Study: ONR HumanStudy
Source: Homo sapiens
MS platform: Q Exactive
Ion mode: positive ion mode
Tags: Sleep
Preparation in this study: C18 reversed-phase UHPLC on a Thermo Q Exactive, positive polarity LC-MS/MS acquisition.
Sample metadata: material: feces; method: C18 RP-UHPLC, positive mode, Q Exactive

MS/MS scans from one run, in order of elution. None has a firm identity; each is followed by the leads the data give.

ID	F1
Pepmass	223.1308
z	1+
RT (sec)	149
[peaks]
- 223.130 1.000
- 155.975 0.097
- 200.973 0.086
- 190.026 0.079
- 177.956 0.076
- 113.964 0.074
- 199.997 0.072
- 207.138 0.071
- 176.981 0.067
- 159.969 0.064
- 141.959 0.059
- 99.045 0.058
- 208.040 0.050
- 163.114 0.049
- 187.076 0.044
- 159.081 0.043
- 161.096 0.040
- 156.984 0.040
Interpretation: Likely inorganic or metal-containing ion. This scan alone may not settle the call.

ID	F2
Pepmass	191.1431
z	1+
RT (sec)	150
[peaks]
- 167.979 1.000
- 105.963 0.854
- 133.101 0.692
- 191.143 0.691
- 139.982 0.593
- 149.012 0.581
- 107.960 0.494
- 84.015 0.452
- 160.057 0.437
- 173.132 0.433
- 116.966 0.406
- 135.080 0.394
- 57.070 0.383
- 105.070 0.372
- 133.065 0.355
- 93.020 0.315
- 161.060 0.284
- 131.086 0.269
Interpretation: Ion C13H19O+, likely [M+H]+ of C13H18O; structure open. Much of the strong signal is not assigned to this ion.

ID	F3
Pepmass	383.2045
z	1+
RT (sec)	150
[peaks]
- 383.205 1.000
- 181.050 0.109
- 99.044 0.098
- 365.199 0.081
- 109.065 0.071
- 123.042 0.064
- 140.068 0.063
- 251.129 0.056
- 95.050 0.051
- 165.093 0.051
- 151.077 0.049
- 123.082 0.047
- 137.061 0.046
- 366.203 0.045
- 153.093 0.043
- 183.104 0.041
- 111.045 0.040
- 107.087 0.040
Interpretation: Tentative composition C18H32NaO7+.
Peak formulas, by exact mass: 95.050: C6H7O+; 99.044: C5H7O2+; 107.087: C8H11+; 109.065: C7H9O+; 111.045: C6H7O2+; 123.042: C5H8NaO2+; 123.082: C8H11O+; 181.050: C9H9O4+; 383.205: C18H32NaO7+ (precursor)

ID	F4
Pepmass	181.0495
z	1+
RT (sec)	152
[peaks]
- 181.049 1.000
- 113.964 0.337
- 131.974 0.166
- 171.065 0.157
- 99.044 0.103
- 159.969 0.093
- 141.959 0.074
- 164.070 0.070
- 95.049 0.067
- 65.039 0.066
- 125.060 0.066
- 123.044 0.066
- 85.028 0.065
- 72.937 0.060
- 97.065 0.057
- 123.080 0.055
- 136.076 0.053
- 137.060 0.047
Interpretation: Composition C9H9O4+; not identified further. May be an in-source fragment.

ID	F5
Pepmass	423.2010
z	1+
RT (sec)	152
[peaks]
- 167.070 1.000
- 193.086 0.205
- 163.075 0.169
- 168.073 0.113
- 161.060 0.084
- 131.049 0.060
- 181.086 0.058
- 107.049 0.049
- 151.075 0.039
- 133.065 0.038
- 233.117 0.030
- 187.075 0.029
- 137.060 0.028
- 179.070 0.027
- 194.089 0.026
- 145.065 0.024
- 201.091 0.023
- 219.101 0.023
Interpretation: Tentatively 5,5'-Dimethoxysecoisolariciresinol, COc1cc(CC(CO)C(CO)Cc2cc(OC)c(O)c(OC)c2)cc(OC)c1O (C22H30O8, [M+H]+).
Peak formulas, by exact mass: 107.049: C7H7O+; 131.049: C9H7O+; 161.060: C10H9O2+; 163.075: C10H11O2+; 167.070: C9H11O3+; 181.086: C10H13O3+; 193.086: C11H13O3+
Ranked candidates for C22H30O8 [M+H]+: 5,5'-Dimethoxysecoisolariciresinol, COc1cc(CC(CO)C(CO)Cc2cc(OC)c(O)c(OC)c2)cc(OC)c1O 56%; COc1cc(CC(O)C(O)CC(O)CCc2cc(OC)c(O)c(OC)c2)ccc1O 4%; not listed 40%

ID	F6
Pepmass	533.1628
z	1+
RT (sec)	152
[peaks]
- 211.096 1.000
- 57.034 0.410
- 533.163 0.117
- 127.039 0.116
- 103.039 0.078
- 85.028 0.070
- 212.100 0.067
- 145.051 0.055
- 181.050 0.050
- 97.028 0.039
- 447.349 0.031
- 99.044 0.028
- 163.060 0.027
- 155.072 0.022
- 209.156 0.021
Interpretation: Ion C24H30NaO12+, likely [M+Na]+ of C24H30O12; structure open. This ion alone may not settle the call.
Peak formulas, by exact mass: 57.034: C3H5O+; 85.028: C4H5O2+; 103.039: C4H7O3+; 127.039: C6H7O3+; 181.050: C9H9O4+; 211.096: C11H15O4+; 533.163: C24H30NaO12+ (precursor)

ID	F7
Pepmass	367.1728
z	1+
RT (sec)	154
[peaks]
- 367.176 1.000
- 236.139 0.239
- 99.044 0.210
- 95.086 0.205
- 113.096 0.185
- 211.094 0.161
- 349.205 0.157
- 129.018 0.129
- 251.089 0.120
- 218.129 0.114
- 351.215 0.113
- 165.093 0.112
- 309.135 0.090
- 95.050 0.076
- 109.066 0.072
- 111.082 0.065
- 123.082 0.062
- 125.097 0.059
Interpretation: Small ions: 125.097 C8H13O+, 123.082 C8H11O+, 111.082 C7H11O+, 95.086 C7H11+, 95.050 C6H7O+. Formula: undetermined. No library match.

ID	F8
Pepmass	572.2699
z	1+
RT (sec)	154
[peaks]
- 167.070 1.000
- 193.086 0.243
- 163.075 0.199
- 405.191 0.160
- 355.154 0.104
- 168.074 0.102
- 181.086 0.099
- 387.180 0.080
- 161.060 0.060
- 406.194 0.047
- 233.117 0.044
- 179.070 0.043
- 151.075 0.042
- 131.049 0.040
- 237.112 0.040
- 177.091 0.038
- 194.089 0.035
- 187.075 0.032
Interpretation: Tentatively Ssioriside, COc1cc(CC(CO)C(COC2OCC(O)C(O)C2O)Cc2cc(OC)c(O)c(OC)c2)cc(OC)c1O or a related isomer (C27H38O12, [M+NH4]+). Likely class: Lignan glycosides.
Peak formulas, by exact mass: 131.049: C9H7O+; 151.075: C9H11O2+; 161.060: C10H9O2+; 163.075: C10H11O2+; 167.070: C9H11O3+; 179.070: C10H11O3+; 181.086: C10H13O3+; 193.086: C11H13O3+; 233.117: C14H17O3+; 405.191: C22H29O7+
Ranked candidates for C27H38O12 [M+NH4]+: Ssioriside, COc1cc(CC(CO)C(COC2OCC(O)C(O)C2O)Cc2cc(OC)c(O)c(OC)c2)cc(OC)c1O 69%; not listed 31%
